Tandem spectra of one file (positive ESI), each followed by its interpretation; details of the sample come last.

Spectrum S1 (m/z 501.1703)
strong (>30%): 501.1697 [C19H30N2NaO12+ precursor]
medium (5-30%): 429.1464 [C16H26N2NaO10+ (C3H4O2 lost)] 298.0898 [C11H17NNaO7+]
weak (<5%): 499.1550 498.2702 482.1448 464.8088 463.2140 430.1539 [C16H27N2NaO10+•] 411.1364 [C16H24N2NaO9+ (C3H6O3 lost)] 262.0829 249.0631 244.0741 242.0980 226.0684 [C8H13NNaO5+] 164.0264 126.0671 124.0332
Call: Best ion formula, uncertain: C19H30N2NaO12+. This ion alone may not settle the call. Estimated probability 0.73. Retention time: 2.1 min.

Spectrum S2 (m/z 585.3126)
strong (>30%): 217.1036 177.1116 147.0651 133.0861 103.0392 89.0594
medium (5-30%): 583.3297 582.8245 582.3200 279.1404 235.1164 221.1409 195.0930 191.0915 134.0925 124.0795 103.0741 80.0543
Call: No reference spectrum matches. No confident formula. Small ions: 147.0651 C6H11O4+, 133.0861 C6H13O3+, 103.0392 C4H7O3+, 89.0594 C4H9O2+. Retention time: 3.8 min.

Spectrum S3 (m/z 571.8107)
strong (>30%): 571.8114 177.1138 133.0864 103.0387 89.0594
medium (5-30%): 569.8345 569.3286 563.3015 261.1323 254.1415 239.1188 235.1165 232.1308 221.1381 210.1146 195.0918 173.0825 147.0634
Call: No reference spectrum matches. No confident formula. Small ions: 103.0387 C4H7O3+, 89.0594 C4H9O2+. Retention time: 3.8 min.

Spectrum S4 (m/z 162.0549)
strong (>30%): 162.0543 [C9H8NO2+ precursor] 144.0444 [C9H6NO+ (H2O lost)] 118.0646 [C8H8N+ (CO2 lost)]
medium (5-30%): 119.0672 117.0364 116.0500 [C8H6N+ (CH2O2 lost)] 97.9904 91.0564
weak (<5%): 126.0392
Call: Best ion formula, uncertain: C9H8NO2+. The call may need more than this one scan. Estimated probability 0.59. Retention time: 3.2 min.
Candidates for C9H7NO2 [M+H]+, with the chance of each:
Indole-3-carboxylic acid, O=C(O)c1c[nH]c2ccccc12 (0.20)
3aH-indole-6-carboxylic acid, O=C(O)C1=CC2=NC=CC2C=C1 (0.04)
3aH-indole-5-carboxylic acid, O=C(O)C1=CC2C=CN=C2C=C1 (0.03)
none of these (0.73)

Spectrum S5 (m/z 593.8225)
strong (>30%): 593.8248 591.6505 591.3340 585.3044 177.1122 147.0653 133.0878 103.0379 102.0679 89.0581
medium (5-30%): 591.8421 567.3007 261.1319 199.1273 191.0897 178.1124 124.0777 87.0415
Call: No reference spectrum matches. No confident formula. Small ions: 147.0653 C6H11O4+. Retention time: 3.8 min.

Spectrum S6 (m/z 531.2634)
strong (>30%): 278.1330 277.1281
medium (5-30%): 529.2663 462.3929 436.4683 395.0154 383.6869 381.0876 342.1494 [C10H21N7NaO5+] 328.0179 316.1368 297.0989 295.0760 [C8H12N6NaO5+] 273.0796 [C7H14N4NaO6+] 231.0603 220.1258 187.1076 [C8H15N2O3+] 76.9688
Call: Best ion formula, uncertain: C22H36N8NaO6+. This ion alone may not settle the call. Estimated probability 0.81. Retention time: 2.1 min.

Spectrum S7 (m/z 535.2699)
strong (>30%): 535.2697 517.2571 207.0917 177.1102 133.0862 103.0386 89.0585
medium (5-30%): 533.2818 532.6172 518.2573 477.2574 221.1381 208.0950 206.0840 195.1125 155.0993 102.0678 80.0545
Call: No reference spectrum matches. No confident formula. Small ions: 133.0862 C6H13O3+, 103.0386 C4H7O3+. Retention time: 3.7 min.

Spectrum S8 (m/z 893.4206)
strong (>30%): 448.2180 447.2138 [C24H27N6O3+] 429.2036 [C24H25N6O2+] 207.0919 [C14H11N2+]
medium (5-30%): 449.2205 430.2073 235.0974 [C14H11N4+] 208.0955 195.1136 [C10H15N2O2+] 190.0647 [C14H8N+] 180.0809 [C13H10N+] 178.0778
weak (<5%): 891.4766
Call: Best ion formula, uncertain: C48H53N12O6+. This ion alone may not settle the call. Estimated probability 0.90. Retention time: 3.5 min.

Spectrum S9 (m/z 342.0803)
strong (>30%): 342.0796 [C18H14ClFN3O+ precursor] 324.0689 [C18H12ClFN3+ (H2O lost)]
medium (5-30%): 326.0658 325.0687 304.0576 298.0467 297.0553 296.0531 289.1014 [C18H12FN3+•] 235.0806 205.0297 204.0423 203.0366 [C11H8ClN2+] 176.0267 168.0660
weak (<5%): 285.1214 283.0466 249.0847
Call: [M+H]+ of C18H13ClFN3O; best candidate, uncertain: alpha-Hydroxymidazolam, OCc1ncc2n1-c1ccc(Cl)cc1C(c1ccccc1F)=NC2. This scan alone may not settle the call. Estimated probability 0.63. Retention time: 3.8 min.
Candidates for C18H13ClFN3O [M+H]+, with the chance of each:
alpha-Hydroxymidazolam, OCc1ncc2n1-c1ccc(Cl)cc1C(c1ccccc1F)=NC2 (0.63)
4-hydroxymidazolam, Cc1ncc2n1-c1ccc(Cl)cc1C(c1ccccc1F)=NC2O (0.08)
none of these (0.29)

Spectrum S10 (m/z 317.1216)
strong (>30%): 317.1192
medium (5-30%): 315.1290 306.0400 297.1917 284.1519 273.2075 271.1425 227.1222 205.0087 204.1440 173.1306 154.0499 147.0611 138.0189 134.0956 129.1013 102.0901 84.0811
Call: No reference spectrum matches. No confident formula. Small ions: 154.0499 C7H8NO3+, 84.0811 C5H10N+. Retention time: 2.7 min.

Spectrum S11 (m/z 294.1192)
strong (>30%): 276.1450 276.1074 [C11H18NO7+ (H2O lost)] 186.0767 [C8H12NO4+] 168.0660 [C8H10NO3+] 144.0662 [C6H10NO3+] 138.0550 [C7H8NO2+]
medium (5-30%): 277.1432 277.1097 259.0598 258.1292 231.1425 230.1355 164.1074 [C10H14NO+] 132.1018 [C6H14NO2+] 126.0549 [C6H8NO2+] 98.0628 84.0444 [C4H6NO+] 80.0481
Call: [M+H]+ of C11H19NO8; best candidate, uncertain: N-Acetylmuramic Acid, CC(=O)NC1C(O)OC(CO)C(O)C1OC(C)C(=O)O. Likely class: Organooxygen compounds. Estimated probability 0.59. Retention time: 0.8 min.
Candidates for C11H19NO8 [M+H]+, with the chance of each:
N-Acetylmuramic Acid, CC(=O)NC1C(O)OC(CO)C(O)C1OC(C)C(=O)O (0.66)
none of these (0.34)

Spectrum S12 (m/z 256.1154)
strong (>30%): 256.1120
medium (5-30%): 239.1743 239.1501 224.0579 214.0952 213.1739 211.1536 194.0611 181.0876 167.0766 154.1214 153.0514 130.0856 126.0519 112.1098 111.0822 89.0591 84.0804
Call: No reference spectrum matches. No confident formula. Small ions: 89.0591 C4H9O2+, 84.0804 C5H10N+. Retention time: 2.4 min.

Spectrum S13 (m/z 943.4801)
strong (>30%): 484.2353 [C33H33NaO2+•] 483.2364
medium (5-30%): 943.4802 [C52H72NaO14+ precursor] 465.2276 [C28H33O6+] 461.2533 [C26H37O7+]
weak (<5%): 939.5305 485.3007 [C31H42NaO3+] 466.2387 425.2273 [C33H29+]
Call: Best ion formula, uncertain: C52H72NaO14+. This ion alone may not settle the call. Estimated probability 0.56. Retention time: 4.4 min.

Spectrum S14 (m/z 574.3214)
strong (>30%): 572.3151 191.0903 [C8H15O5+] 177.1122 [C8H17O4+] 133.0850 [C6H13O3+] 103.0387 [C4H7O3+] 89.0607
medium (5-30%): 294.1704 [C16H24NO4+] 261.1309 250.1447 235.1187 203.0767 168.1064 147.1025 147.0651 [C6H11O4+] 131.0706 [C6H11O3+] 117.0901 [C6H13O2+] 103.0755 [C5H11O2+] 87.0432 [C4H7O2+]
Call: Best ion formula, uncertain: C28H48NO11+. The call may need more than this one scan. Estimated probability 0.72. Retention time: 3.8 min.

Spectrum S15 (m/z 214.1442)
strong (>30%): 214.1437 [C11H20NO3+ precursor] 168.1377 [C10H18NO+ (CH2O2 lost)]
medium (5-30%): 172.1336 [C9H18NO2+ (C2H2O lost)] 169.1411 126.1278 [C8H16N+ (C3H4O3 lost)]
weak (<5%): 183.0686 182.8649 156.1072 149.9425 142.0870 [C7H12NO2+ (C4H8O lost)] 137.0865 121.1042 121.0292 103.0502 99.0516 95.0111 94.0590 86.0938
Call: Likely formula C11H19NO3 ([M+H]+, ion C11H20NO3+). Estimated probability 0.77. Retention time: 3.9 min.

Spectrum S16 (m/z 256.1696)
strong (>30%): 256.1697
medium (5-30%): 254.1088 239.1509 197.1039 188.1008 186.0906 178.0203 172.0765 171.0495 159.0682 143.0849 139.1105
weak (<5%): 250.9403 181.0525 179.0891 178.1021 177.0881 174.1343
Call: The ion is C17H22NO+. Retention time: 4.8 min.

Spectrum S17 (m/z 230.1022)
strong (>30%): 184.0974 [C9H14NO3+ (CH2O2 lost)] 158.0968
medium (5-30%): 214.0857 188.0726 185.1053 168.0829 156.0866 144.0835 117.0577 107.0471
weak (<5%): 226.0953 176.0941 167.0699 [C9H11O3+ (CH5NO2 lost)] 157.0880 130.0666 127.0961 115.0580 86.0957 [C5H12N+]
Call: Best ion formula, uncertain: C10H16NO5+. Estimated probability 0.55. Retention time: 2.6 min.

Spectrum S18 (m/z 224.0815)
strong (>30%): 224.0815 [C13H10N3O+ precursor] 207.0553 [C13H7N2O+ (NH3 lost)] 179.0602 [C12H7N2+ (CH3NO lost)]
medium (5-30%): 208.0579
weak (<5%): 180.0615
Call: [M+H]+ of C13H9N3O, probably phenazine-1-carboxamide, NC(=O)c1cccc2nc3ccccc3nc12. Estimated probability 0.90. Retention time: 3.8 min.
Candidates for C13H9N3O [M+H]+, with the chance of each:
phenazine-1-carboxamide, NC(=O)c1cccc2nc3ccccc3nc12 (0.90)
none of these (0.10)

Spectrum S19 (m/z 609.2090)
strong (>30%): 316.1006 [C11H19NNaO8+]
medium (5-30%): 593.1656 561.1530 548.6132 505.1377 492.2276 489.1126 488.8916 468.0186 464.0897 362.9603 350.1349 341.9062 327.0387 317.1028 158.0157 143.1187 [C7H15N2O+] 138.0576
Call: [2M+Na]+ of C11H19NO8; a weak lead is N-Acetylmuramic Acid, CC(=O)NC1C(O)OC(CO)C(O)C1OC(C)C(=O)O or something close to it. This ion alone may not settle the call. Estimated probability 0.54. Retention time: 0.8 min.

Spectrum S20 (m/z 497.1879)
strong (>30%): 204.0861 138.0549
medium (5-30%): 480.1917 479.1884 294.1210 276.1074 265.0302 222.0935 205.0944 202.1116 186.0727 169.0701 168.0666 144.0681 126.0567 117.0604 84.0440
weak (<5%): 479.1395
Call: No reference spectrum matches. No confident formula. Small ions: 138.0549 C7H8NO2+, 84.0440 C4H6NO+. Retention time: 0.9 min.

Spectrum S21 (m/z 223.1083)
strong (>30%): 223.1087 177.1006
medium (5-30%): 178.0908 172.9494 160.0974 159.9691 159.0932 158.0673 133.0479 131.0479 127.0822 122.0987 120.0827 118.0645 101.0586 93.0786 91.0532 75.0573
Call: Best ion formula, uncertain: C11H15N2O3+. This scan alone may not settle the call. Retention time: 2.5 min.

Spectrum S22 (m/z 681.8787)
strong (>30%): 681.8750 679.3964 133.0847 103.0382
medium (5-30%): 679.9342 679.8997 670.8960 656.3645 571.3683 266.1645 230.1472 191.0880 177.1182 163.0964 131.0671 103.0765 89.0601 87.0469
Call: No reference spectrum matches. No confident formula. Small ions: 163.0964 C7H15O4+, 89.0601 C4H9O2+. Retention time: 3.9 min.

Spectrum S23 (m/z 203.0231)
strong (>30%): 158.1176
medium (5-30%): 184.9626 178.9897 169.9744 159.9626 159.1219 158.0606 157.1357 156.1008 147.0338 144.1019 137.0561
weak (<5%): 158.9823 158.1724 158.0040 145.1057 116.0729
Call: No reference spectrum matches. No confident formula. Retention time: 1.6 min.

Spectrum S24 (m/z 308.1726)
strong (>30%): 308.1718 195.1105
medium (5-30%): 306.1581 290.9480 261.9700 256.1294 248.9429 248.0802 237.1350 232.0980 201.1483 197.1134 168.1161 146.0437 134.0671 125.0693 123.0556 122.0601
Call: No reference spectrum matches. No confident formula. Small ions: 123.0556 C6H7N2O+, 122.0601 C7H8NO+. Retention time: 2.2 min.

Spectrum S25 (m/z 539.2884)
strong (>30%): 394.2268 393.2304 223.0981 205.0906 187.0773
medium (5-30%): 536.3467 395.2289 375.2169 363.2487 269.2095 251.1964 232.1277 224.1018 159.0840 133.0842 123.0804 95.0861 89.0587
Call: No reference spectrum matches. No confident formula. Precursor loses C6H10O4 to 393.2304. Small ions: 123.0804 C8H11O+. Retention time: 4.4 min.

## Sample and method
Organism or sample type: Homo sapiens
Instrument: maXis
Study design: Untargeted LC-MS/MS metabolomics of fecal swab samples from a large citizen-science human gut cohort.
Material: feces
Clinical group: unhealthy (not otherwise specified)
Extract: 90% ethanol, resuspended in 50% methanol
Project: AmericanGut3K dataset
